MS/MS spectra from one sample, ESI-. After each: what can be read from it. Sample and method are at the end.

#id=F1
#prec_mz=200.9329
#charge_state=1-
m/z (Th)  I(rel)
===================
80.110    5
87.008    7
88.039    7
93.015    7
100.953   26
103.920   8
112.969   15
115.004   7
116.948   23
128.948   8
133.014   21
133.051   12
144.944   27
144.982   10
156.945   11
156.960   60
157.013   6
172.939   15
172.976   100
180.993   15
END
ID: Reads as inorganic or metal-containing ion. The spectrum may be mixed. It comes off at 2.2 min. Collision energy 40.

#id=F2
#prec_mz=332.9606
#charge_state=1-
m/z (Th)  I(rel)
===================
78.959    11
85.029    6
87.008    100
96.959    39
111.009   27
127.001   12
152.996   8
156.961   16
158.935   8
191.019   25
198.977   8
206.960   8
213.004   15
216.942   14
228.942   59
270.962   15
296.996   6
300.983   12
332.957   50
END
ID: No formula scored well. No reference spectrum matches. The spectrum may be mixed. It comes off at 2.2 min. Collision energy 40.

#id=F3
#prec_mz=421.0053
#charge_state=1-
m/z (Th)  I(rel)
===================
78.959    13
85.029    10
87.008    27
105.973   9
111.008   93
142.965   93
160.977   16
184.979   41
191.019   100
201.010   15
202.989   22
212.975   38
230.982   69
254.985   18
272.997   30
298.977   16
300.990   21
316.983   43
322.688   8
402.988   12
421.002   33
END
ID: No formula scored well. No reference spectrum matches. The spectrum may be mixed. It comes off at 2.2 min. Collision energy 40.

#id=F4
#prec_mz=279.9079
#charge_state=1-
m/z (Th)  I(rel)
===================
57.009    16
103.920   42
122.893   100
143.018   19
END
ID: Reads as inorganic or metal-containing ion. It comes off at 2.3 min. Collision energy 40.

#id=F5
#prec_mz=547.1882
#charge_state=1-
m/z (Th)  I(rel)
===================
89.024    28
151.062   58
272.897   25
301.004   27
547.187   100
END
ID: Best ion formula, uncertain: C20H35O17-. It comes off at 2.3 min. Collision energy 40.

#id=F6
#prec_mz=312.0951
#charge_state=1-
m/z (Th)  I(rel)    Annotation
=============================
81.982    3
134.046   100       C5H4N5-
150.057   14
186.198   3
190.931   3
191.964   4
192.024   6         C4H6N3O6-
233.140   5
256.304   4
266.090   7
END
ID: Best ion formula, uncertain: C11H14N5O6-. A better scan would help confirm this. It comes off at 2.3 min. Collision energy 40.

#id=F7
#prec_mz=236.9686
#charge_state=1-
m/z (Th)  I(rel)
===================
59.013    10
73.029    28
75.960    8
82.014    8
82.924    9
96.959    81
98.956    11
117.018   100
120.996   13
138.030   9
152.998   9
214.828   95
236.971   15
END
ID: No formula scored well. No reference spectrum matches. The spectrum may be mixed. It comes off at 2.4 min. Collision energy 40.

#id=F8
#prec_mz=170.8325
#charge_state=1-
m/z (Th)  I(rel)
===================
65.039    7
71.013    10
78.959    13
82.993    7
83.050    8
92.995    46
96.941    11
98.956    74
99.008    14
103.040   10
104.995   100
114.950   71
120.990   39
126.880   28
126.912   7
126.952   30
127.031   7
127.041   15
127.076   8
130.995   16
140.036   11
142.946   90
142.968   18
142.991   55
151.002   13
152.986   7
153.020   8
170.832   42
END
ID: No formula scored well. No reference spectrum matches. The spectrum may be mixed. It comes off at 2.4 min. Collision energy 40.

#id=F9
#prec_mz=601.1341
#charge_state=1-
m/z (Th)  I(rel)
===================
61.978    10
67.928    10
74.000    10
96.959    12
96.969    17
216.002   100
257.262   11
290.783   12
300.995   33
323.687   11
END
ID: Candidate ion formulas, none certain: C25H30O15P- (score 0.30, explains 54%). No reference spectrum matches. It comes off at 2.4 min. Collision energy 40.

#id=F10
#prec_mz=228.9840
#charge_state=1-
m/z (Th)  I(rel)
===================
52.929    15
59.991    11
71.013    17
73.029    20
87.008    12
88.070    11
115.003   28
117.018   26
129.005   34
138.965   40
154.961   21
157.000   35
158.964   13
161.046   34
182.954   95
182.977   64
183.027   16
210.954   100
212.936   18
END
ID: Precursor loses CH2O2 to 182.977. No formula scored well. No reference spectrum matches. The spectrum may be mixed. It comes off at 2.4 min. Collision energy 40.

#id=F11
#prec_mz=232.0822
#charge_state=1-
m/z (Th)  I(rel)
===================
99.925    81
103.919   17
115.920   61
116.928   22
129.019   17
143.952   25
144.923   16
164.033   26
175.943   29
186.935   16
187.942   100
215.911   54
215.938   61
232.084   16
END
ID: Reads as inorganic or metal-containing ion. The spectrum may be mixed. It comes off at 2.5 min. Collision energy 40.

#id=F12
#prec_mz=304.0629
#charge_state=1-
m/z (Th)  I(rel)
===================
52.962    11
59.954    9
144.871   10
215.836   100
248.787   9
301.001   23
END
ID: Reads as inorganic or metal-containing ion. It comes off at 2.5 min. Collision energy 40.

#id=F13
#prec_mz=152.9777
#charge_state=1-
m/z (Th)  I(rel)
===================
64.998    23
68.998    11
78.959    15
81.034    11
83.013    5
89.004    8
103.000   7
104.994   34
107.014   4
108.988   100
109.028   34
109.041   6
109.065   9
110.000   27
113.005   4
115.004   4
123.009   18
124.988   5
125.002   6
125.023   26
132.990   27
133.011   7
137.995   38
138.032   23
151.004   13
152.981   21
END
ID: Precursor loses CO2 to 108.988. No formula scored well. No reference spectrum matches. The spectrum may be mixed. It comes off at 2.5 min. Collision energy 40.

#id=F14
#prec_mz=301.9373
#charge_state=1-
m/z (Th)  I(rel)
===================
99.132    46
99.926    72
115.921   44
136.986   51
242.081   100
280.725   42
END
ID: Reads as inorganic or metal-containing ion. The spectrum may be mixed. It comes off at 2.5 min. Collision energy 40.

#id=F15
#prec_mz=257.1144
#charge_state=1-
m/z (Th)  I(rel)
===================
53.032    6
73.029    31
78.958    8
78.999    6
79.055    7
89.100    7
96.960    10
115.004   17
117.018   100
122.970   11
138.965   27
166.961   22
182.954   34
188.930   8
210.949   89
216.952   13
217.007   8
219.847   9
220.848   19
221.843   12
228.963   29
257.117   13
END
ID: No formula scored well. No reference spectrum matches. The spectrum may be mixed. It comes off at 2.5 min. Collision energy 40.

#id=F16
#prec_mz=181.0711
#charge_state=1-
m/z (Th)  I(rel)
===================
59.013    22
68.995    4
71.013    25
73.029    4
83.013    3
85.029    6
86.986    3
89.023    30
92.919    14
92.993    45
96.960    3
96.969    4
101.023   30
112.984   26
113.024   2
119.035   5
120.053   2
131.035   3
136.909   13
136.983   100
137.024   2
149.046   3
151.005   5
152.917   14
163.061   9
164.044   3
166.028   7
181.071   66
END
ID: The ion is C6H13O6-. The spectrum may be mixed. It comes off at 2.5 min. Collision energy 40.

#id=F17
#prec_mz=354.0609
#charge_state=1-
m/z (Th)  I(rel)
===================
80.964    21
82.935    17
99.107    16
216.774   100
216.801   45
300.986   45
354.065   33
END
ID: Reads as inorganic or metal-containing ion. It comes off at 2.6 min. Collision energy 40.

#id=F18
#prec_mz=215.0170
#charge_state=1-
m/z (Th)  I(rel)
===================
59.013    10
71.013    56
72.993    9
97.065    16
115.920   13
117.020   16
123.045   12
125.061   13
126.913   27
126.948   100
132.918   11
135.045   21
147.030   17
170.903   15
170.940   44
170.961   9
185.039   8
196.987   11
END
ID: No formula scored well. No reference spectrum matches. The spectrum may be mixed. It comes off at 2.6 min. Collision energy 40.

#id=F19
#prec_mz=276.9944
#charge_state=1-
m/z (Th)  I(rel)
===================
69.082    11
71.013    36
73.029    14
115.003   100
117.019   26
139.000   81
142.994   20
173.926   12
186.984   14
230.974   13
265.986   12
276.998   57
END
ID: No formula scored well. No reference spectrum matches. The spectrum may be mixed. It comes off at 2.6 min. Collision energy 40.

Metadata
Species: Triticum aestivum
Instrument: Thermo Q Exactive HF-X Orbitrap
Preparation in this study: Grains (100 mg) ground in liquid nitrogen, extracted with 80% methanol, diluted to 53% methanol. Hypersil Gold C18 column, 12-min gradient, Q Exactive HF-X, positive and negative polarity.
Strain: Zhoumai 22
Material: grain
Method: negative polarity, C18
Extract: 80% methanol
Sample metadata: chromatography: Reversed phase; Thermo Hypersil GOLD C18 (100 x 2.1mm, 1.9um)
Title: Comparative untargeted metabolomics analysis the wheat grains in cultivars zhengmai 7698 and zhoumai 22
